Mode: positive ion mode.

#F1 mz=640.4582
large, 50-100% | 640.4564 [C39H62NO6+ (precursor)]
medium, 15-50% | 623.4312 [C39H59O6+]	83.0857 [C6H11+]	622.4485 [C39H60NO5+]
small, 0-15% | 95.0856 [C7H11+]	86.0966 [C5H12N+]	605.4210 [C39H57O5+]	440.0477	200.9839	81.0701 [C6H9+]	450.3376 [C30H44NO2+]	93.0700 [C7H9+]	111.0805 [C7H11O+]	451.3220 [C30H43O3+]
Annotation: Tentative composition C39H62NO6+. RT 588 s.

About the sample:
Source: Ampelomyces
Acquired on: Q Exactive
Preparation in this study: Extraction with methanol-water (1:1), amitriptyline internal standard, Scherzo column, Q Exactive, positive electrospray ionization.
Material: fungal Mycelia
Method: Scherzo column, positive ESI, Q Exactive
Extract: methanol-water (1:1)
Time: 24 h
Data set: Tomato Endophyte Positive Mode
